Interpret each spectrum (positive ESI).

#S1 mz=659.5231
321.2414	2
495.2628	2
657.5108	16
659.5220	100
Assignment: Ion formula C39H72NaO6+; adduct and structure open. A better scan would help confirm this. RT = 11.0 min

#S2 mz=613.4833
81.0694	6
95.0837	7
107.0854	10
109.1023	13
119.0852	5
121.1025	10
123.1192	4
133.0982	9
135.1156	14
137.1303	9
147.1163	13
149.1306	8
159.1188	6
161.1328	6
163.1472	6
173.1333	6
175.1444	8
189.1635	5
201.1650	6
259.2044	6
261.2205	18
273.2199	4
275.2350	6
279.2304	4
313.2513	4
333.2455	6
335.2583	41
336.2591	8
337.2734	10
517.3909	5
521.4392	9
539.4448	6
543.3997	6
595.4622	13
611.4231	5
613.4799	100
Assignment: Ion formula C39H65O5+; adduct and structure open. A better scan would help confirm this. RT = 10.1 min

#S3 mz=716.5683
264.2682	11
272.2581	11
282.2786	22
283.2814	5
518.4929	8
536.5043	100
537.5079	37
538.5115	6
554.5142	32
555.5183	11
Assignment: Ion formula C40H78NO9+; adduct and structure open. Likely class: Sphingolipids. RT = 10.1 min.
Fragment ions: m/z 264.2682 C18H34N+; m/z 272.2581 C16H34NO2+; m/z 282.2786 C18H36NO+; m/z 518.4929 C34H64NO2+ loss of C6H14O7; m/z 554.5142 C34H68NO4+ loss of C6H10O5

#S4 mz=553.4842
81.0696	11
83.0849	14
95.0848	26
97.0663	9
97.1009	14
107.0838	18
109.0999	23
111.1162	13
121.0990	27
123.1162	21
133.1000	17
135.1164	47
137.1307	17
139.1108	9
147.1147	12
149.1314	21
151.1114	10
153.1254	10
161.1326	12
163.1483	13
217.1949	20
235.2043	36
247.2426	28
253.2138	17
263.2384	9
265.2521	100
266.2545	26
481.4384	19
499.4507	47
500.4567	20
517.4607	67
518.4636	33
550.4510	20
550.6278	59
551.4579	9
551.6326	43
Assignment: Ion C34H65O5+, likely [M+H]+ of C34H64O5; structure open. Likely class: Fatty Acyls. RT = 10.3 min.
Candidates for C34H64O5 [M+H]+, with the chance of each: CCCCCCCCC=CCCCCCCCC(=O)OCCCCCCC(O)CCCCCCCCC(=O)O (in silico) 0.06; CCCCCCCCC=CCCCCCCCC(=O)OCCCCCCCC(O)CCCCCCCC(=O)O (in silico) 0.05; other 0.89
Fragment ions: m/z 81.0696 C6H9+; m/z 83.0849 C6H11+; m/z 95.0848 C7H11+; m/z 97.1009 C7H13+; m/z 109.0999 C8H13+; m/z 111.1162 C8H15+; m/z 123.1162 C9H15+; m/z 133.1000 C10H13+; m/z 135.1164 C10H15+; m/z 139.1108 C9H15O+; m/z 149.1314 C11H17+; m/z 151.1114 C10H15O+; m/z 161.1326 C12H17+; m/z 163.1483 C12H19+; m/z 217.1949 C16H25+; m/z 235.2043 C16H27O+; m/z 253.2138 C16H29O2+; m/z 265.2521 C18H33O+; m/z 481.4384 C34H57O+ loss of H8O4; m/z 499.4507 C34H59O2+ loss of 3 H2O; m/z 517.4607 C34H61O3+ loss of 2 H2O

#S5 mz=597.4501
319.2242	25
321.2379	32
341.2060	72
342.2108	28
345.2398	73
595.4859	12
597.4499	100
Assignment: Best ion formula, uncertain: C36H62NaO5+. Another ion of the same compound would help confirm this. RT = 10.4 min.
Fragment ions: m/z 321.2379 C18H34NaO3+; m/z 341.2060 C20H30NaO3+; m/z 597.4499 C36H62NaO5+ precursor

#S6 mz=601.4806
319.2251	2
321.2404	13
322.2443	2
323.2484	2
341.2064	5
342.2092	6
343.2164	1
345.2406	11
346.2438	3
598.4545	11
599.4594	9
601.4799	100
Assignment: Best ion formula, uncertain: C36H66NaO5+. A better scan would help confirm this. RT = 10.3 min

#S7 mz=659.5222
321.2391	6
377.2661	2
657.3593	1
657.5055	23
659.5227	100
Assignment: Ion formula C39H72NaO6+; adduct and structure open. RT = 11.1 min

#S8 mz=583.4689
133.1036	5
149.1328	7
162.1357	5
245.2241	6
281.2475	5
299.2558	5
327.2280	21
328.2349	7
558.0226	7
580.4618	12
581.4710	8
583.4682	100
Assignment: Best ion formula, uncertain: C36H64NaO4+. RT = 10.8 min.
Fragment ions: m/z 149.1328 C11H17+; m/z 281.2475 C18H33O2+; m/z 299.2558 C18H35O3+; m/z 327.2280 C20H32NaO2+; m/z 328.2349 C20H33NaO2+•; m/z 583.4682 C36H64NaO4+ precursor

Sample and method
Source given for the study: food metagenome
Mass spectrometer: maXis
Sample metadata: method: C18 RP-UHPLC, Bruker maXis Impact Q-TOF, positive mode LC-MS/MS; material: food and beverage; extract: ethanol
Study: Global Foodomics dataset 3500
MassIVE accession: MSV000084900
